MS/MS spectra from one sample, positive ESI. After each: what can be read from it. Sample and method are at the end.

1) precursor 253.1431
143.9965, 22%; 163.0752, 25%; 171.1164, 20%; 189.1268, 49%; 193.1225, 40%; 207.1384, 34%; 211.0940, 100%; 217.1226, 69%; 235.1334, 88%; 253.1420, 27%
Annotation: The ion is C14H21O4+. Estimated probability 0.96. Elutes at 2.7 min.
Peak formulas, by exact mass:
  253.1420 = precursor
  235.1334 = C14H19O3+ (H2O lost)
  217.1226 = C14H17O2+ (2 H2O lost)
  207.1384 = C13H19O2+ (CH2O2 lost)
  193.1225 = C12H17O2+ (C2H4O2 lost)
  189.1268 = C13H17O+ (CH2O2 + H2O lost)
  171.1164 = C13H15+ (CH6O4 lost)
  163.0752 = C10H11O2+ (C4H10O2 lost)

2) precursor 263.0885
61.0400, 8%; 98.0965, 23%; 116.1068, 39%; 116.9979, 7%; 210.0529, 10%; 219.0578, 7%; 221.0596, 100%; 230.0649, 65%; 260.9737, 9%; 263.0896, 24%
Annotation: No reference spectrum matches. No formula scored well. Fragments with one fitting formula: 98.0965 C6H12N+. Elutes at 3.2 min.

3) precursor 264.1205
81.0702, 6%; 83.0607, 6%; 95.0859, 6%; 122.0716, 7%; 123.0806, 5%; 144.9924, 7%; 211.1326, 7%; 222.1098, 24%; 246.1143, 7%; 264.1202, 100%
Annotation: Ion formula probably C12H19NNaO4+. Estimated probability 0.66. Elutes at 2.0 min.
Peak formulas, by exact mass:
  264.1202 = precursor
  222.1098 = C10H17NNaO3+ (C2H2O lost)
  211.1326 = C12H19O3+ (NNaO lost)
  123.0806 = C8H11O+ (C4H8NNaO3 lost)
  122.0716 = C8H10O+•
  95.0859 = C7H11+ (C5H8NNaO4 lost)
  81.0702 = C6H9+ (C6H10NNaO4 lost)

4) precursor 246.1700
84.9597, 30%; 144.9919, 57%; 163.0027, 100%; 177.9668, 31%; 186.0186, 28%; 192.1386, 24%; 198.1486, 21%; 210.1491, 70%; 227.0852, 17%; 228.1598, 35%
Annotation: The ion is C12H24NO4+. Some main peaks are unassigned, so the spectrum may be mixed. Elutes at 1.9 min.

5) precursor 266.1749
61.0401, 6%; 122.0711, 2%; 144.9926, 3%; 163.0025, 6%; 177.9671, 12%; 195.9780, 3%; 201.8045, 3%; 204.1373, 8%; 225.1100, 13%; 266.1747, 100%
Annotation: Likely formula C15H23NO3 ([M+H]+, ion C15H24NO3+). Elutes at 1.9 min.

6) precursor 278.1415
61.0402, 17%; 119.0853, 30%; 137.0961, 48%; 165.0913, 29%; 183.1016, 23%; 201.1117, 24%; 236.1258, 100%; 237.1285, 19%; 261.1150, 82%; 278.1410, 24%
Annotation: Likely formula C12H20O4S ([M+NH4]+, ion C12H24NO4S+). This scan alone may not settle the call. Estimated probability 0.90. Elutes at 2.2 min.
Peak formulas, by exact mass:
  278.1410 = precursor
  261.1150 = C12H21O4S+ (NH3 lost)
  201.1117 = C10H17O4+ (C2H7NS lost)
  183.1016 = C10H15O3+ (C2H9NOS lost)
  165.0913 = C10H13O2+ (C2H11NO2S lost)
  137.0961 = C9H13O+ (C3H11NO3S lost)
  119.0853 = C9H11+ (C3H13NO4S lost)

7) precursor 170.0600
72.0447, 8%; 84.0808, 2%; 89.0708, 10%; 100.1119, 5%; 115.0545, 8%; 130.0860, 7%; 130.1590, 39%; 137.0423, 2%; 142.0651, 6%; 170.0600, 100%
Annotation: Ion formula probably C11H8NO+. This ion alone may not settle the call. Elutes at 2.6 min.

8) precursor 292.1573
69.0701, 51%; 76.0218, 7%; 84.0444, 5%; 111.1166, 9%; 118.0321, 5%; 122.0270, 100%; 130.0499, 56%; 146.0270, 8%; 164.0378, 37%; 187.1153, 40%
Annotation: Likely formula C13H25NO4S ([M+H]+, ion C13H26NO4S+). Estimated probability 0.89. Elutes at 3.3 min.
Peak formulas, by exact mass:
  187.1153 = C10H19OS+ (C3H7NO3 lost)
  164.0378 = C5H10NO3S+ (C8H16O lost)
  146.0270 = C5H8NO2S+ (C8H18O2 lost)
  130.0499 = C5H8NO3+ (C8H18OS lost)
  122.0270 = C3H8NO2S+ (C10H18O2 lost)
  118.0321 = C4H8NOS+ (C9H18O3 lost)
  111.1166 = C8H15+ (C5H11NO4S lost)
  84.0444 = C4H6NO+
  76.0218 = C2H6NS+
  69.0701 = C5H9+
Possible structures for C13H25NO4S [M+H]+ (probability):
  CCCCCCCC(O)SCC(NC(C)=O)C(=O)O (in silico) (0.09)
  CCCCCC(CCO)SCC(NC(C)=O)C(=O)O (in silico) (0.03)
  something else (0.88)

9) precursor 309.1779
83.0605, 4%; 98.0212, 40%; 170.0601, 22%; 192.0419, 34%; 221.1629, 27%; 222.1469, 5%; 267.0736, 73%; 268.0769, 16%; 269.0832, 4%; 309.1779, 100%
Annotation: The ion is C14H26N2NaO4+. This ion alone may not settle the call. Elutes at 2.6 min.

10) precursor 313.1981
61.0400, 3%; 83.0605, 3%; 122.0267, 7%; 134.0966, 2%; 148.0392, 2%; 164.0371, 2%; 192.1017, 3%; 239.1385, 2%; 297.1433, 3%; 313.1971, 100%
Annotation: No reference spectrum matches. No formula scored well. Fragments with one fitting formula: 134.0966 C9H12N+, 83.0605 C4H7N2+. Elutes at 2.2 min.

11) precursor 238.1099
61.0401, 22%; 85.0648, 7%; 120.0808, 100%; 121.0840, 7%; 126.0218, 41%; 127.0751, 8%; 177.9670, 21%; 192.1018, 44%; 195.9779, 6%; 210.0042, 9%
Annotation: Likely formula C9H19NO4S ([M+H]+, ion C9H20NO4S+). Likely class: Fatty Acyls. This scan alone may not settle the call. Estimated probability 0.90. Elutes at 2.3 min.
Peak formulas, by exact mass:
  127.0751 = C7H11O2+ (C2H9NO2S lost)
  126.0218 = C2H8NO3S+ (C7H12O lost)
  120.0808 = C8H10N+ (CH10O4S lost)
  85.0648 = C5H9O+ (C4H11NO3S lost)
Possible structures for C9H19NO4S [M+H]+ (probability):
  Tau-C7:0, CCCCCCC(=O)NCCS(=O)(=O)O (in silico) (0.10)
  something else (0.90)

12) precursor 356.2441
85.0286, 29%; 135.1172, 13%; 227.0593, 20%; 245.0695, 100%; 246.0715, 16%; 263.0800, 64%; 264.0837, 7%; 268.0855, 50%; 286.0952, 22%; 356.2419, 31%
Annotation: The ion is C19H34NO5+. This scan alone may not settle the call. Some main peaks are unassigned, so the spectrum may be mixed. Elutes at 2.7 min.

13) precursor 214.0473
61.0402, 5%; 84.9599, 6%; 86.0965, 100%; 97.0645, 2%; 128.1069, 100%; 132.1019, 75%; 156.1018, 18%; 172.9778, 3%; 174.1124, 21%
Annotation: The ion is C10H9NNaO3+. This ion alone may not settle the call. Some main peaks are unassigned, so the spectrum may be mixed. Elutes at 2.0 min.

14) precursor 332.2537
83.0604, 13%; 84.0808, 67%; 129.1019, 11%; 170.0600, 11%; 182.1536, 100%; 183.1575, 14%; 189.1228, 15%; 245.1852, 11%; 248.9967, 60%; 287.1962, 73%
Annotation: Ion formula probably C16H34N3O4+. Estimated probability 0.81. Elutes at 2.6 min.
Peak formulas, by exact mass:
  287.1962 = C14H27N2O4+ (C2H7N lost)
  245.1852 = C12H25N2O3+ (C4H9NO lost)
  189.1228 = C8H17N2O3+ (C8H17NO lost)
  182.1536 = C11H20NO+ (C5H14N2O3 lost)
  129.1019 = C6H13N2O+
  84.0808 = C5H10N+
  83.0604 = C4H7N2+
Possible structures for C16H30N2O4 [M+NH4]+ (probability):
  5-amino-5-oxo-2-(undecanoylamino)pentanoic acid, CCCCCCCCCCC(=O)NC(CCC(N)=O)C(=O)O (0.30)
  something else (0.70)

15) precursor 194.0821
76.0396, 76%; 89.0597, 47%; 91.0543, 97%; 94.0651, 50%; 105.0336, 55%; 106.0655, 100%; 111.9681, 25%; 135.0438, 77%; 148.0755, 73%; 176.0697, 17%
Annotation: Likely formula C10H11NO3 ([M+H]+, ion C10H12NO3+). This scan alone may not settle the call. Estimated probability 0.80. Elutes at 2.5 min.
Peak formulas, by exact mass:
  176.0697 = C10H10NO2+ (H2O lost)
  148.0755 = C9H10NO+ (CH2O2 lost)
  135.0438 = C8H7O2+ (C2H5NO lost)
  106.0655 = C7H8N+ (C3H4O3 lost)
  105.0336 = C7H5O+ (C3H7NO2 lost)
  94.0651 = C6H8N+ (C4H4O3 lost)
  91.0543 = C7H7+ (C3H5NO3 lost)
  89.0597 = C4H9O2+ (C6H3NO lost)
  76.0396 = C2H6NO2+ (C8H6O lost)
Possible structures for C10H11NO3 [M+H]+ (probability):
  4-Anilino-4-oxobutanoic acid, O=C(O)CCC(=O)Nc1ccccc1 (0.13)
  actarit, CC(=O)Nc1ccc(CC(=O)O)cc1 (0.05)
  Phenylacetylglycine, O=C(O)CNC(=O)Cc1ccccc1 (0.03)
  something else (0.79)

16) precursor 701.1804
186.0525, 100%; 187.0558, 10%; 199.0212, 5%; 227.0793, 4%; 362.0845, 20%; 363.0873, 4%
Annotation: Ion formula probably C30H34N2NaO16+. Estimated probability 0.83. Elutes at 1.9 min.
Peak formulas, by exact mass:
  362.0845 = C15H17NNaO8+
  227.0793 = C11H12N2NaO2+
  199.0212 = C6H8NaO6+
  186.0525 = C9H9NNaO2+
Possible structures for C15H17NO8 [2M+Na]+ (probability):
  6-Hydroxy-5-methoxyindole glucuronide, COc1cc2cc[nH]c2cc1OC1OC(C(=O)O)C(O)C(O)C1O (0.07)
  5-Hydroxy-6-methoxyindole glucuronide, COc1cc2[nH]ccc2cc1OC1OC(C(=O)O)C(O)C(O)C1O (0.06)
  something else (0.87)

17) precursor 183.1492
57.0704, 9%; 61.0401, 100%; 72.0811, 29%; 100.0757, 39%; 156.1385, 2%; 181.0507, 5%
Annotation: Ion formula probably C10H19N2O+. The call may need more than this one scan. Estimated probability 0.78. Elutes at 2.8 min.
Peak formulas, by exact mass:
  100.0757 = C5H10NO+ (C5H9N lost)
  72.0811 = C4H10N+ (C6H9NO lost)
  57.0704 = C4H9+ (C6H10N2O lost)

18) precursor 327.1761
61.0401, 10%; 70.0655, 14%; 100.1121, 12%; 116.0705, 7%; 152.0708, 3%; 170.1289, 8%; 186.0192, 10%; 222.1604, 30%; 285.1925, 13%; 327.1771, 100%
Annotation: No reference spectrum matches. No formula scored well. Fragments with one fitting formula: 116.0705 C5H10NO2+, 100.1121 C6H14N+, 70.0655 C4H8N+. Commonly read as 70.0655 (proline immonium), though other structures fit. Elutes at 2.2 min.

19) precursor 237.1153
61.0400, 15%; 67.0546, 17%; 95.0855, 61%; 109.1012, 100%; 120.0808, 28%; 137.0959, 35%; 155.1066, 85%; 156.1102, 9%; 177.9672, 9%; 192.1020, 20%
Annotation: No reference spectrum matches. Formula candidates: C10H21O4S+ (61% of fragment height). Fragments with one fitting formula: 120.0808 C8H10N+, 109.1012 C8H13+, 95.0855 C7H11+, 67.0546 C5H7+. Commonly read as 120.0808 (phenylalanine immonium), though other structures fit. Elutes at 2.4 min.

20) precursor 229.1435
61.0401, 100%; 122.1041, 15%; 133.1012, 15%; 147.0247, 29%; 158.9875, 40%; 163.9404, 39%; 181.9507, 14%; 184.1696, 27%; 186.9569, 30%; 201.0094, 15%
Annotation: The ion is C12H21O4+. This scan alone may not settle the call. Some main peaks are unassigned, so the spectrum may be mixed. Elutes at 2.1 min.

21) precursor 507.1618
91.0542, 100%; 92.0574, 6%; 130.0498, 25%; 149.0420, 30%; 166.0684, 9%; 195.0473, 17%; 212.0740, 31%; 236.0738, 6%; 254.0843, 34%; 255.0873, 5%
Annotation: Ion formula probably C24H31N2O6S2+. Estimated probability 0.86. Elutes at 2.9 min.
Peak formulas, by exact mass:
  254.0843 = C12H16NO3S+
  236.0738 = C12H14NO2S+
  212.0740 = C10H14NO2S+
  195.0473 = C10H11O2S+
  166.0684 = C9H12NS+
  149.0420 = C9H9S+
  130.0498 = C5H8NO3+
  91.0542 = C7H7+

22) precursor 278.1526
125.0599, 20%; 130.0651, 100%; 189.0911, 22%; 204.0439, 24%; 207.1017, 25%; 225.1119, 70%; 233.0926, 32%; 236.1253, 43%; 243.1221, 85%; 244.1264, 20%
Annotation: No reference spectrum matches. No formula scored well. Fragments with one fitting formula: 130.0651 C9H8N+. Commonly read as 130.0651 (indole methylene), though other structures fit. Elutes at 2.1 min.

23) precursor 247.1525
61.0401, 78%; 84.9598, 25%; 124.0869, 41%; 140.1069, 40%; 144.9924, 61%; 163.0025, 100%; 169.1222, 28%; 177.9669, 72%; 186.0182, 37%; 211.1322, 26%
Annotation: Ion formula probably C12H23O5+. This scan alone may not settle the call. Some main peaks are unassigned, so the spectrum may be mixed. Elutes at 2.1 min.

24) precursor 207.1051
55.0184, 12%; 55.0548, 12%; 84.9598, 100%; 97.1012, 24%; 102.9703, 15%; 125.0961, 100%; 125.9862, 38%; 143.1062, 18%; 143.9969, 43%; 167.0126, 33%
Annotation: Probably not a sample metabolite as such: calcium adduct ion, CaC11H19O+. Estimated probability 0.53. Elutes at 2.7 min.

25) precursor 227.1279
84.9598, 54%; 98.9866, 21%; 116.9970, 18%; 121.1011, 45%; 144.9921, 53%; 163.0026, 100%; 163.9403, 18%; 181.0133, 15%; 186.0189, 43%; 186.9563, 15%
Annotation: The ion is C12H19O4+. This ion alone may not settle the call. Some main peaks are unassigned, so the spectrum may be mixed. Elutes at 2.2 min.

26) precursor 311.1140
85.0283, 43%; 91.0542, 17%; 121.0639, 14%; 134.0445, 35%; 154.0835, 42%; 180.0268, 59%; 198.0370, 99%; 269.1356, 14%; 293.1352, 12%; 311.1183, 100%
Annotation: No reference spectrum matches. No formula scored well. Fragments with one fitting formula: 91.0542 C7H7+, 85.0283 C4H5O2+. Commonly read as 91.0542 (benzyl or tropylium), though other structures fit. Elutes at 1.7 min.

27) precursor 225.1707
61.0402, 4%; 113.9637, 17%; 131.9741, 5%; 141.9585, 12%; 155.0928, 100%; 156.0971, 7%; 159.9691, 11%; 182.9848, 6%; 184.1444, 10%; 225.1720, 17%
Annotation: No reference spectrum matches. Formula candidates: C11H21N4O+ (44% of fragment height). Elutes at 2.0 min.

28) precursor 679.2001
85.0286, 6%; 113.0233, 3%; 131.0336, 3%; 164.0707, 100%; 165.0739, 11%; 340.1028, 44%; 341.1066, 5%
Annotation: Ion formula probably C30H35N2O16+. This ion alone may not settle the call. Estimated probability 0.81. Elutes at 1.9 min.
Peak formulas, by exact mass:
  340.1028 = C15H18NO8+
  164.0707 = C9H10NO2+
  85.0286 = C4H5O2+

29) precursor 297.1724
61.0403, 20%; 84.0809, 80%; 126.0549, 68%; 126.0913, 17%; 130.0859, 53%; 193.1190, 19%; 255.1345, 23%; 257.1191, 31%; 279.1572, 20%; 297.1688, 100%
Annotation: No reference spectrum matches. No formula scored well. Fragments with one fitting formula: 126.0913 C7H12NO+, 84.0809 C5H10N+. Commonly read as 84.0809 (lysine or pipecolate immonium), though other structures fit. Elutes at 3.1 min.

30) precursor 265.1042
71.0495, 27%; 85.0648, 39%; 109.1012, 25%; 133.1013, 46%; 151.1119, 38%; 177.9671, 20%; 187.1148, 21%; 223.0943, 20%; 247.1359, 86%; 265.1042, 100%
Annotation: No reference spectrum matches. No formula scored well. Mass differences fit C2H2O to 223.0943. Fragments with one fitting formula: 151.1119 C10H15O+, 133.1013 C10H13+, 109.1012 C8H13+, 85.0648 C5H9O+, 71.0495 C4H7O+. Elutes at 2.2 min.

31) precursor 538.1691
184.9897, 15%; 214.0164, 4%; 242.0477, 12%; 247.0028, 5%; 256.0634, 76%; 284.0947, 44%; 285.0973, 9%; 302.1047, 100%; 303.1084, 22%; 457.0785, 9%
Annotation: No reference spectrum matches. Formula candidates: C26H27F3NO8+ (90% of fragment height). Elutes at 2.7 min.

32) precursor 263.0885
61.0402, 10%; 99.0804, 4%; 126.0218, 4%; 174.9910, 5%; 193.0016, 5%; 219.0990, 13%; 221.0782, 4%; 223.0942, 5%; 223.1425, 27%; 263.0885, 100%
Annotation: Ion formula probably C12H16NaO5+. This ion alone may not settle the call. Elutes at 2.3 min.

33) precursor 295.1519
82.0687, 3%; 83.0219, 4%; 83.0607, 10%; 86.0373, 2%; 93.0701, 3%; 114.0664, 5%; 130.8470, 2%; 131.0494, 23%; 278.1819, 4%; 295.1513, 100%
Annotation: The ion is C14H24NaO5+. This ion alone may not settle the call. Elutes at 2.5 min.

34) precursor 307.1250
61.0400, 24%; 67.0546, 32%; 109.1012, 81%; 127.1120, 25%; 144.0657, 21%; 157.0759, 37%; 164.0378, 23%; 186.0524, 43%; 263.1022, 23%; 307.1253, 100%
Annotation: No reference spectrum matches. No formula scored well. Fragments with one fitting formula: 157.0759 C10H9N2+, 144.0657 C6H10NO3+, 127.1120 C8H15O+, 109.1012 C8H13+, 67.0546 C5H7+. Elutes at 1.8 min.

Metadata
Organism: Rattus norvegicus
Mass spectrometer: Q Exactive
Preparation in this study: Thermo Q Exactive, C18 reversed-phase UHPLC, positive polarity LC-MS/MS, 5 uL injection.
Run details: method: C18 RP-UHPLC, Q Exactive, positive mode; material: urine
Accession: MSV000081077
